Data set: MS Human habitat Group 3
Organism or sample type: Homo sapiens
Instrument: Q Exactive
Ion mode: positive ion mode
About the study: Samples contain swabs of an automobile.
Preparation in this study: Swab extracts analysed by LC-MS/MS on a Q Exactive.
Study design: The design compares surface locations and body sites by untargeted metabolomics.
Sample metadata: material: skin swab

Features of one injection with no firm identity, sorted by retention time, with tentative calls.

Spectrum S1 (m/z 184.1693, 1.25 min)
peak_list = {79.055: (6, "C6H7+"), 81.071: 6, 85.065: (11, "C5H9O+"), 93.070: (8, "C7H9+"), 95.050: (5, "C6H7O+"), 95.086: (8, "C7H11+"), 97.065: (9, "C6H9O+"), 107.086: (8, "C8H11+"), 109.065: 13, 111.081: (7, "C7H11O+"), 117.980: 4, 121.065: 12, 123.081: 8, 125.060: 15, 125.096: (8, "C8H13O+"), 128.107: (100, "C7H14NO+"), 129.110: 9, 139.075: 9, 141.055: 5, 149.060: 5, 149.096: 5, 151.077: 5, 153.055: 9, 167.073: 6, 167.107: 11, 168.104: 4, 184.170: (8, "C11H22NO+ (precursor)")}
ID: C11H22NO+; most likely C11H21NO as [M+H]+. No structure assigned. Estimated probability 0.77.

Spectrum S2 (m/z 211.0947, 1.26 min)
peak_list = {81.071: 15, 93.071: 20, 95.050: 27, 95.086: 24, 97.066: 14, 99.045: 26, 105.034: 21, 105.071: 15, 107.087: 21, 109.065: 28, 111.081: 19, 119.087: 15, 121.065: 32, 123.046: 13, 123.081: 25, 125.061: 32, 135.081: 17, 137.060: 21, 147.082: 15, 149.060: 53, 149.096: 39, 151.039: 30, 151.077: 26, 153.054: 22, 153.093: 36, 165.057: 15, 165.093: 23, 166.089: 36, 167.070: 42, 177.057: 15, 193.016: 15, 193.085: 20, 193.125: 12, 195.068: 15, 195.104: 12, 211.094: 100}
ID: Tentative composition C9H16NaO4+. The call may need more than this one scan.

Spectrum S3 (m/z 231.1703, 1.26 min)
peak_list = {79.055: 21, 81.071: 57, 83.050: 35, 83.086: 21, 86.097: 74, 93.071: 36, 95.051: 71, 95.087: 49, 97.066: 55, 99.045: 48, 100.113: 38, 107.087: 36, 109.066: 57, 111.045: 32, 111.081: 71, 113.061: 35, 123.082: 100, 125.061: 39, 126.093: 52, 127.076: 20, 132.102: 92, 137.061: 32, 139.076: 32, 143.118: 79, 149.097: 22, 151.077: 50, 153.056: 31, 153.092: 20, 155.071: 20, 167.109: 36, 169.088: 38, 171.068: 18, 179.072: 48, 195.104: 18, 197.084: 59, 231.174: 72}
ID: Tentative composition C11H23N2O3+.

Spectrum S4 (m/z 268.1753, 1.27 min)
peak_list = {81.071: 6, 83.050: 5, 87.045: (25, "C4H7O2+"), 89.060: (49, "C4H9O2+"), 95.050: (6, "C6H7O+"), 95.087: 5, 97.066: 4, 99.045: (8, "C5H7O2+"), 103.039: (100, "C4H7O3+"), 103.077: 13, 109.066: (7, "C7H9O+"), 119.062: 5, 119.087: 4, 121.066: (5, "C8H9O+"), 121.087: 14, 131.071: (24, "C6H11O3+"), 133.086: 40, 147.067: 12, 149.098: 4, 162.093: 14, 173.081: (5, "C8H13O4+"), 187.078: 11, 189.008: 5, 190.088: 6, 195.125: (11, "C11H17NO2+•"), 207.104: 5, 207.126: 30, 208.100: 14, 223.117: (25, "C9H19O6+"), 235.121: 11, 245.014: 12, 251.092: 5, 252.137: 6, 253.132: 38}
ID: C11H26NO6+; most likely C11H22O6 as [M+NH4]+. No structure assigned. Estimated probability 0.77.

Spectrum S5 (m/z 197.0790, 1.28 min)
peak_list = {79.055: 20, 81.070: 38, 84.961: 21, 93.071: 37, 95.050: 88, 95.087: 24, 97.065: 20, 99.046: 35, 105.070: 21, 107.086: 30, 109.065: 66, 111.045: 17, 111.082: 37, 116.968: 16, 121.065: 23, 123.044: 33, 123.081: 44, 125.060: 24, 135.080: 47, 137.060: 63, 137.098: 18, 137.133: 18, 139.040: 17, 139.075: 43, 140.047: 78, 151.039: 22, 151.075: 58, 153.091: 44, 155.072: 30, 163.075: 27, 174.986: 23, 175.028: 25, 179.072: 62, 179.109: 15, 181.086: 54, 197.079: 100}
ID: Tentative composition C8H14NaO4+. The call may need more than this one scan.

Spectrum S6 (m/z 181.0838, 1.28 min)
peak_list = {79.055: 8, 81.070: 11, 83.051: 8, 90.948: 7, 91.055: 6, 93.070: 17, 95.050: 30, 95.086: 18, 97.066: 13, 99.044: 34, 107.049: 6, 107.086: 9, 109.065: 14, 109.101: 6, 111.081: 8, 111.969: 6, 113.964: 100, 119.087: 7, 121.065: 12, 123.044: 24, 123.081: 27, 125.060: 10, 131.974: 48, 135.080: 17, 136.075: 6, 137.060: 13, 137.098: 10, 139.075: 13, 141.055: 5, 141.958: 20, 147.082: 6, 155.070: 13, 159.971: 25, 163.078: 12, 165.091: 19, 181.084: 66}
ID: Tentative composition C8H14NaO3+. The call may need more than this one scan.

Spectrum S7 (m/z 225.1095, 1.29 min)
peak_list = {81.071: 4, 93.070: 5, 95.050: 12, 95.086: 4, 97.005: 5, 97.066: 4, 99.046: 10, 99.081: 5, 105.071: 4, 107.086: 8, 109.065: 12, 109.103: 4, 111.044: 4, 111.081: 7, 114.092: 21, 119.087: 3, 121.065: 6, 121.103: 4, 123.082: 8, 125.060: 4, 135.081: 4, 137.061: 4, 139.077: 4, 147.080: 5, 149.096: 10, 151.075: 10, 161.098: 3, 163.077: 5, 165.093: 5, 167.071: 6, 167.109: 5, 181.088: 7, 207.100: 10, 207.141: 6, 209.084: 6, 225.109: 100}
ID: Tentative composition C10H18NaO4+. A better scan would help confirm this.

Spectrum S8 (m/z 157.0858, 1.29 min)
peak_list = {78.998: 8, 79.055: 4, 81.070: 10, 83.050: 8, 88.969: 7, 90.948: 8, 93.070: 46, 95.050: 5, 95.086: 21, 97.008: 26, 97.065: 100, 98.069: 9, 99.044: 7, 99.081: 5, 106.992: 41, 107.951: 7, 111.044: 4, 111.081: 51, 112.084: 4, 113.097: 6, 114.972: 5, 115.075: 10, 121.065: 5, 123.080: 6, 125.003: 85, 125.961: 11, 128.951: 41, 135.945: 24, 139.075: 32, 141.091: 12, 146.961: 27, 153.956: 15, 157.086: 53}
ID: C8H13O3+; most likely C8H12O3 as [M+H]+. No structure assigned.

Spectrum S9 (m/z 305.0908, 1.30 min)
peak_list = {81.071: 6, 97.005: (100, "CH6O3P+"), 99.045: 6, 99.081: (11, "C6H11O+"), 111.021: (89, "C2H8O3P+"), 116.071: 8, 149.098: 4, 177.069: 5, 177.093: 11, 187.096: (30, "C9H15O4+"), 191.086: 5, 195.078: (54, "C7H16O4P+"), 196.084: 6, 207.141: 5, 209.094: (24, "C8H18O4P+"), 246.137: 6}
ID: Tentative composition C9H23O7P2+. Estimated probability 0.65.

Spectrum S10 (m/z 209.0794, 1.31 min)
peak_list = {81.071: 10, 83.086: 13, 89.061: 9, 91.056: 9, 93.071: 12, 95.050: (18, "C6H7O+"), 99.046: 17, 105.035: 11, 105.071: 11, 107.086: (16, "C8H11+"), 109.065: (46, "C7H9O+"), 109.101: (67, "C8H13+"), 110.106: 8, 119.087: 12, 121.065: (20, "C8H9O+"), 121.103: 10, 123.081: (17, "C8H11O+"), 127.113: 10, 135.081: (13, "C9H11O+"), 137.060: (21, "C8H9O2+"), 147.080: (15, "C10H11O+"), 149.060: (33, "C9H9O2+"), 149.096: 19, 151.041: 9, 151.075: (52, "C9H11O2+"), 163.077: 8, 165.056: 9, 165.091: (16, "C10H13O2+"), 167.070: (17, "C9H11O3+"), 177.057: 9, 191.074: 13, 191.109: 11, 192.105: 11, 193.086: 14, 203.941: 8, 209.082: (100, "C11H13O4+ (precursor)")}
ID: Tentative composition C11H13O4+. A better scan would help confirm this. Estimated probability 0.73.

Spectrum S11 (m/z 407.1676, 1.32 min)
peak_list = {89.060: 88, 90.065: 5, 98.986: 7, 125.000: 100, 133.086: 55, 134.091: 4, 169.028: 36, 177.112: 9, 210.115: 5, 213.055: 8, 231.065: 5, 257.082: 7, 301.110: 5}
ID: Small ions: 89.060 C4H9O2+. Commonly read as 89.060 (polyethylene glycol unit), though other structures fit. Formula: undetermined. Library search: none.

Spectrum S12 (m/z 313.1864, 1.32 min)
peak_list = {81.034: (6, "C5H5O+"), 85.029: (3, "C4H5O2+"), 87.045: (11, "C4H7O2+"), 89.061: 5, 97.029: (3, "C5H5O2+"), 99.045: 4, 101.061: 4, 103.040: 4, 109.029: 3, 114.092: 3, 125.061: 4, 149.060: (25, "C9H9O2+"), 151.039: (57, "C8H7O3+"), 152.043: 8, 207.124: 3, 219.124: (3, "C10H19O5+"), 226.153: 7, 252.132: 31, 253.139: 4, 295.085: 6, 295.178: 4, 313.186: (100, "C13H29O8+ (precursor)")}
ID: C13H29O8+; most likely C13H28O8 as [M+H]+. No structure assigned. Likely class: Glycerolipids. A better scan would help confirm this. Estimated probability 0.88.

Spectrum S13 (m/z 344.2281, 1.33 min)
peak_list = {81.071: 7, 84.082: 7, 87.045: (95, "C4H7O2+"), 88.049: 6, 89.061: 14, 102.092: 100, 113.072: 7, 123.117: (23, "C9H15+"), 128.108: 4, 131.070: (19, "C6H11O3+"), 137.061: 6, 175.096: (51, "C8H15O4+"), 176.102: 5, 263.149: (16, "C12H23O6+"), 299.097: 7, 309.160: 7, 326.221: 6}
ID: The ion is C14H34NO8+. Likely class: Organooxygen compounds. A better scan would help confirm this. Estimated probability 0.95.

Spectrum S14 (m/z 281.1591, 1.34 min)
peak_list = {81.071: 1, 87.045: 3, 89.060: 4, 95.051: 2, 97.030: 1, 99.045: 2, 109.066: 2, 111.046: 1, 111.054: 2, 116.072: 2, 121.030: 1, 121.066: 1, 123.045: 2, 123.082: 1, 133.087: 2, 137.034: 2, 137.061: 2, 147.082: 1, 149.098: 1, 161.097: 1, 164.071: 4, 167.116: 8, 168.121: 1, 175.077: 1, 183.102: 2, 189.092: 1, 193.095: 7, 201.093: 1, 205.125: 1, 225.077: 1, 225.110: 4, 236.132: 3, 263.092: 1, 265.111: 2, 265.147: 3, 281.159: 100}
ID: Tentative composition C12H25O7+. Another ion of the same compound would help confirm this.

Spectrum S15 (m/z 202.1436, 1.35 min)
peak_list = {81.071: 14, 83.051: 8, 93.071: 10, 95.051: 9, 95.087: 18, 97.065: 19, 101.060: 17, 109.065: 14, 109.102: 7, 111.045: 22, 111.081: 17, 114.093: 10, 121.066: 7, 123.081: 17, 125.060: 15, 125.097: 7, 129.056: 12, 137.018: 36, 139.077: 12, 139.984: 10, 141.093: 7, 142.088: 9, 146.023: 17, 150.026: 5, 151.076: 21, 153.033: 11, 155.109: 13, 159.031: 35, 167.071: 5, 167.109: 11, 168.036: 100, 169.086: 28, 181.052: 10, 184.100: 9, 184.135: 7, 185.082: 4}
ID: C10H20NO3+; most likely C10H16O3 as [M+NH4]+. No structure assigned. Some main peaks are unassigned, so the spectrum may be mixed.

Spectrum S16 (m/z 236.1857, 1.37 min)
peak_list = {86.097: (11, "C5H12N+"), 87.045: (40, "C4H7O2+"), 95.050: (5, "C6H7O+"), 99.045: 3, 103.040: 3, 109.066: 3, 121.066: 2, 122.060: 7, 131.070: 4, 149.061: 2, 149.098: 2, 155.108: 3, 175.078: 3, 201.092: 2, 213.925: 4, 236.185: (100, "C11H26NO4+ (precursor)")}
ID: Tentative composition C11H26NO4+. A better scan would help confirm this. Estimated probability 0.83.
